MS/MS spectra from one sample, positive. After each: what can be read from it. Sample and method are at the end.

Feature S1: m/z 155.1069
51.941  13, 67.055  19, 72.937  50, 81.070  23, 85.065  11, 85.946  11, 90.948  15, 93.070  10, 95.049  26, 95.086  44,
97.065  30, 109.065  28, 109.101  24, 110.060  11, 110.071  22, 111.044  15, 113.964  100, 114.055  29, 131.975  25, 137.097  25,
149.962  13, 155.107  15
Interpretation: Ion C9H15O2+, likely [M+H]+ of C9H14O2; structure open. RT = 2.0 min

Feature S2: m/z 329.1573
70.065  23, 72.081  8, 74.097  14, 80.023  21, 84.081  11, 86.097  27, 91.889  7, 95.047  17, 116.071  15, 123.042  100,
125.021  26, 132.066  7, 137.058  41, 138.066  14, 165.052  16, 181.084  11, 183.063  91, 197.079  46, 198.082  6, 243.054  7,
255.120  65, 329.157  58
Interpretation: By mass alone: 138.066 C6H8N3O+, 132.066 C5H10NO3+, 116.071 C5H10NO2+, 86.097 C5H12N+, 84.081 C5H10N+, 74.097 C4H12N+, 72.081 C4H10N+, 70.065 C4H8N+. Commonly read as 86.097 (leucine or isoleucine immonium), 70.065 (proline immonium), though other structures fit. RT = 2.0 min

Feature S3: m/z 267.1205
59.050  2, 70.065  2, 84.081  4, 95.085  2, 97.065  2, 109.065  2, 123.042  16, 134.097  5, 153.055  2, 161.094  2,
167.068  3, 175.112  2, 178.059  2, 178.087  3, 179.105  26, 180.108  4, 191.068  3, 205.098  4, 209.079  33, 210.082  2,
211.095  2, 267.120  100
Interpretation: By mass alone: 134.097 C9H12N+, 95.085 C7H11+, 84.081 C5H10N+, 70.065 C4H8N+, 59.050 C3H7O+. RT = 2.1 min

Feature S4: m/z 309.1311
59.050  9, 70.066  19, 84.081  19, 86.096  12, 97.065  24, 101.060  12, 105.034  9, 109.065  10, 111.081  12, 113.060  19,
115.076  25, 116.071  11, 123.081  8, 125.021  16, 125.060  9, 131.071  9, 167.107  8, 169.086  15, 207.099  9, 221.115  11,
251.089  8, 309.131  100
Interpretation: By mass alone: 131.071 C6H11O3+, 125.060 C7H9O2+, 116.071 C5H10NO2+, 109.065 C7H9O+, 86.096 C5H12N+, 84.081 C5H10N+, 70.066 C4H8N+, 59.050 C3H7O+. Commonly read as 86.096 (leucine or isoleucine immonium), 84.081 (lysine or pipecolate immonium), 70.066 (proline immonium), though other structures fit. RT = 2.1 min

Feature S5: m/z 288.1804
70.029  10 [C3H4NO+], 72.081  7 [C4H10N+], 74.097  11 [C4H12N+], 86.097  100 [C5H12N+], 88.039  12 [C3H6NO2+], 90.977  6, 97.065  5 [C6H9O+], 101.060  5 [C5H9O2+], 123.081  7, 129.055  12 [C6H9O3+],
129.103  7, 130.050  6 [C5H8NO3+], 132.102  25 [C6H14NO2+], 143.118  25, 151.076  6 [C9H11O2+], 158.045  10 [C6H8NO4+], 169.086  8 [C9H13O3+], 201.124  14, 225.112  5 [C12H17O4+], 225.124  5,
227.128  5 [C12H19O4+], 255.123  6
Interpretation: Ion C14H26NO5+, likely [M+H]+ of C14H25NO5; structure open. Class: Carboxylic acids and derivatives. Estimated probability 0.83. RT = 2.1 min

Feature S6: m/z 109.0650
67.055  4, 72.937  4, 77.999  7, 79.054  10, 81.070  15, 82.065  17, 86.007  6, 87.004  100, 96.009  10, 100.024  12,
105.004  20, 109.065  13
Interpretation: The ion is C7H9O+. This ion alone may not settle the call. Much of the strong signal is not assigned to this ion. RT = 2.2 min

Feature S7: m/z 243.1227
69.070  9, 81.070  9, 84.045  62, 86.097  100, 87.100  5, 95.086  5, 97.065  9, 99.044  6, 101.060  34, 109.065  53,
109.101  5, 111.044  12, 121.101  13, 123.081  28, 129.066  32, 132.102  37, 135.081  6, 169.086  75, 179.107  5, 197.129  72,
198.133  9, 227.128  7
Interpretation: By mass alone: 135.081 C9H11O+, 86.097 C5H12N+, 84.045 C4H6NO+, 81.070 C6H9+, 69.070 C5H9+. Commonly read as 86.097 (leucine or isoleucine immonium), 84.045 (glutamate or glutamine fragment), though other structures fit. RT = 2.2 min

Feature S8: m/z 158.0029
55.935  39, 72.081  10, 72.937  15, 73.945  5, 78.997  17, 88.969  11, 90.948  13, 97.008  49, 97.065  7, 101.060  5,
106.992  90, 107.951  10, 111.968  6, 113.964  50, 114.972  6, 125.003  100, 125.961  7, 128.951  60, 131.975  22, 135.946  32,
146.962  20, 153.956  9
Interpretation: Probably not a sample metabolite as such: iron adduct ion, FeC5H10O2+. A better scan would help confirm this. Estimated probability 0.95. RT = 2.2 min

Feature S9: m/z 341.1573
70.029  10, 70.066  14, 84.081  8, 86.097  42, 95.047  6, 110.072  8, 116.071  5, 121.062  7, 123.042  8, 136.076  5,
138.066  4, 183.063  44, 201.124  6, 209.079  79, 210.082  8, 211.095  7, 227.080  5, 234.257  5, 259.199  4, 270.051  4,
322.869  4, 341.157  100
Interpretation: By mass alone: 138.066 C6H8N3O+, 116.071 C5H10NO2+, 86.097 C5H12N+, 84.081 C5H10N+, 70.066 C4H8N+, 70.029 C3H4NO+. Commonly read as 86.097 (leucine or isoleucine immonium), 70.066 (proline immonium), though other structures fit. RT = 2.2 min

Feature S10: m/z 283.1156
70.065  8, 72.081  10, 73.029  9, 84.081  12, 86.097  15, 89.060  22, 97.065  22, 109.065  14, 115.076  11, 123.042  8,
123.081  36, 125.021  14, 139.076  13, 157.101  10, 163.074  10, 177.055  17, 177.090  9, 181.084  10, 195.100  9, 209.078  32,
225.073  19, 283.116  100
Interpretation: By mass alone: 157.101 C12H13+, 89.060 C4H9O2+, 86.097 C5H12N+, 84.081 C5H10N+, 73.029 C3H5O2+, 72.081 C4H10N+, 70.065 C4H8N+. Commonly read as 89.060 (polyethylene glycol unit), 86.097 (leucine or isoleucine immonium), 84.081 (lysine or pipecolate immonium), though other structures fit. RT = 2.2 min

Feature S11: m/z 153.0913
67.055  20 [C5H7+], 72.937  26, 79.054  15 [C6H7+], 81.070  14 [C6H9+], 93.070  77 [C7H9+], 95.049  42 [C6H7O+], 95.086  30 [C7H11+], 97.065  18 [C6H9O+], 102.022  23, 107.086  46 [C8H11+],
109.065  42 [C7H9O+], 109.101  36 [C8H13+], 111.081  63 [C7H11O+], 113.964  100, 125.096  18 [C8H13O+], 126.055  20, 130.017  45, 131.975  24, 135.081  47 [C9H11O+], 137.060  57 [C8H9O2+],
137.097  15, 153.091  52 [precursor]
Interpretation: Ion C9H13O2+, likely [M+H]+ of C9H12O2; structure open. Estimated probability 0.78. RT = 2.2 min

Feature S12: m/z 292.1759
55.055  14 [C4H7+], 85.029  28 [C4H5O2+], 93.070  21 [C7H9+], 95.086  24 [C7H11+], 97.065  87 [C6H9O+], 99.044  100 [C5H7O2+], 101.060  33 [C5H9O2+], 109.065  26 [C7H9O+], 111.081  47 [C7H11O+], 113.060  26 [C6H9O2+],
115.076  44 [C6H11O2+], 123.081  36, 125.060  14 [C7H9O2+], 131.071  22 [C6H11O3+], 137.097  18 [C9H13O+], 139.076  18 [C8H11O2+], 151.112  14 [C10H15O+], 153.091  14 [C9H13O2+], 169.086  31, 193.123  30 [C12H17O2+],
211.133  32 [C12H19O3+], 239.128  27 [C13H19O4+]
Interpretation: Ion formula probably C13H26NO6+. Estimated probability 0.58. RT = 2.3 min

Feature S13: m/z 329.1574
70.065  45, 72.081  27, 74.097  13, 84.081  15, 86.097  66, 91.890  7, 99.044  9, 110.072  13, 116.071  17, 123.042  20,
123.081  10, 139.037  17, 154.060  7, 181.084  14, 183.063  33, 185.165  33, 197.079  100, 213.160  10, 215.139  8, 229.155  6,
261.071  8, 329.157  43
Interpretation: By mass alone: 116.071 C5H10NO2+, 86.097 C5H12N+, 84.081 C5H10N+, 74.097 C4H12N+, 72.081 C4H10N+, 70.065 C4H8N+. Commonly read as 86.097 (leucine or isoleucine immonium), 70.065 (proline immonium), though other structures fit. RT = 2.3 min

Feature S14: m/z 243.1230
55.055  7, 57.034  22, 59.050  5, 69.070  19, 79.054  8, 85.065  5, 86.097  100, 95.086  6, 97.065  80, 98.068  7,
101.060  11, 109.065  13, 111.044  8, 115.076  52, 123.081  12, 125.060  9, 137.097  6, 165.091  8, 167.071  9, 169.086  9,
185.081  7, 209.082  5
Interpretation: Neutral losses: C6H10O4 to 97.065. By mass alone: 137.097 C9H13O+, 95.086 C7H11+, 86.097 C5H12N+, 79.054 C6H7+, 69.070 C5H9+, 59.050 C3H7O+, 57.034 C3H5O+, 55.055 C4H7+. Commonly read as 86.097 (leucine or isoleucine immonium), though other structures fit. RT = 2.3 min

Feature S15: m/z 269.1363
123.042  89 [C5H8NaO2+], 123.081  6, 151.075  4 [C9H11O2+], 181.084  100 [C8H14NaO3+], 182.087  8, 269.136  40 [precursor]
Interpretation: Ion formula probably C12H22NaO5+. Estimated probability 0.67. RT = 2.3 min

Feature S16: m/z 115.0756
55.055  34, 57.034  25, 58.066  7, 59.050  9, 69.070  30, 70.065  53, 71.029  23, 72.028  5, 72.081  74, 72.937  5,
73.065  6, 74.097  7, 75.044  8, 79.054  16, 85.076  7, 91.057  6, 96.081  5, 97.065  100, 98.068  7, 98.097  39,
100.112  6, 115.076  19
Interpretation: Neutral losses: H2O to 97.065, 2 H2O to 79.054, CH2O2 to 69.070, C2H4O2 to 55.055. By mass alone: 85.076 C4H9N2+, 75.044 C3H7O2+, 73.065 C4H9O+, 70.065 C4H8N+, 69.070 C5H9+, 59.050 C3H7O+, 58.066 C3H8N+, 57.034 C3H5O+, 55.055 C4H7+. Commonly read as 70.065 (proline immonium), though other structures fit. RT = 2.3 min

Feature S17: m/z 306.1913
55.055  16 [C4H7+], 59.050  37 [C3H7O+], 69.070  15 [C5H9+], 74.097  52 [C4H12N+], 86.097  45 [C5H12N+], 97.065  99 [C6H9O+], 99.044  83 [C5H7O2+], 101.060  47 [C5H9O2+], 103.039  22 [C4H7O3+], 109.065  29 [C7H9O+],
111.044  17 [C6H7O2+], 111.081  17 [C7H11O+], 113.060  22 [C6H9O2+], 115.076  68 [C6H11O2+], 123.081  41, 125.060  21 [C7H9O2+], 127.076  17 [C7H11O2+], 131.071  100 [C6H11O3+], 139.076  21 [C8H11O2+], 169.086  24,
177.055  23, 306.190  13 [precursor]
Interpretation: Ion formula probably C14H28NO6+. A better scan would help confirm this. Estimated probability 0.74. RT = 2.3 min

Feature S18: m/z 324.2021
55.055  12 [C4H7+], 57.034  6 [C3H5O+], 59.050  38 [C3H7O+], 67.055  8 [C5H7+], 69.070  9 [C5H9+], 70.065  12, 71.050  10 [C4H7O+], 79.055  7 [C6H7+], 84.081  7, 85.065  8 [C5H9O+],
95.086  30 [C7H11+], 97.065  100 [C6H9O+], 99.044  9 [C5H7O2+], 99.081  27 [C6H11O+], 101.060  43 [C5H9O2+], 109.065  6 [C7H9O+], 113.060  10 [C6H9O2+], 115.076  6 [C6H11O2+], 116.071  20, 123.081  43,
131.071  56 [C6H11O3+], 141.091  18 [C8H13O2+]
Interpretation: Ion C14H30NO7+, likely [M+NH4]+ of C14H26O7; structure open. Estimated probability 0.89. RT = 2.3 min

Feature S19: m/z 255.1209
89.060  27 [C4H9O2+], 93.070  13 [C7H9+], 95.086  14 [C7H11+], 97.065  79 [C6H9O+], 101.060  20 [C5H9O2+], 107.086  18 [C8H11+], 109.065  30 [C7H9O+], 109.101  15 [C8H13+], 111.044  21 [C6H7O2+], 111.081  19 [C7H11O+],
121.101  20, 123.042  73 [C5H8NaO2+], 123.081  50, 133.086  16 [C6H13O3+], 135.081  14 [C9H11O+], 139.076  16 [C8H11O2+], 151.076  17 [C9H11O2+], 181.084  80 [C8H14NaO3+], 182.087  15, 195.102  16 [C11H15O3+],
239.149  22, 255.121  100 [precursor]
Interpretation: Ion formula probably C11H20NaO5+. Estimated probability 0.59. RT = 2.4 min

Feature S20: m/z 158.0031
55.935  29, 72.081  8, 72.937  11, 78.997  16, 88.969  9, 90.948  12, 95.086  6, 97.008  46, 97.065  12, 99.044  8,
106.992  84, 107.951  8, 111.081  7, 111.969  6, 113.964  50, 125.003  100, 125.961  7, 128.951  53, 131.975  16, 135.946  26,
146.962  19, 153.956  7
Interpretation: Probably not a sample metabolite as such: iron adduct ion, FeC5H10O2+. A better scan would help confirm this. Estimated probability 0.95. RT = 2.4 min

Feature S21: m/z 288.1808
97.065  5 [C6H9O+], 101.060  18 [C5H9O2+], 109.065  15 [C7H9O+], 111.044  12 [C6H7O2+], 121.101  6, 123.081  9, 127.076  23 [C7H11O2+], 139.112  15 [C9H15O+], 167.107  13 [C10H15O2+], 169.086  100 [C9H13O3+],
185.118  5 [C10H17O3+], 227.128  18 [C12H19O4+], 273.133  7
Interpretation: Ion C14H26NO5+, likely [M+NH4]+ of C14H22O5; structure open. Estimated probability 0.76. RT = 2.4 min

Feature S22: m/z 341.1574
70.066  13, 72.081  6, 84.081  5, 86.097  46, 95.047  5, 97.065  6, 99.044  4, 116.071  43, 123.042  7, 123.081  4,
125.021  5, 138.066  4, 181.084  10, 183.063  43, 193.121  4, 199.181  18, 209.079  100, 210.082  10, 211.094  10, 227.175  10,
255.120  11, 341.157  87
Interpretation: By mass alone: 116.071 C5H10NO2+, 86.097 C5H12N+, 72.081 C4H10N+, 70.066 C4H8N+. Commonly read as 86.097 (leucine or isoleucine immonium), though other structures fit. RT = 2.4 min

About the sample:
Organism: Mus musculus
Instrument: Q Exactive
Material: feces
Treatment: mono-colonized with Clostridium ramosum
Data set: Mono-Colonized GF Reporter Mice
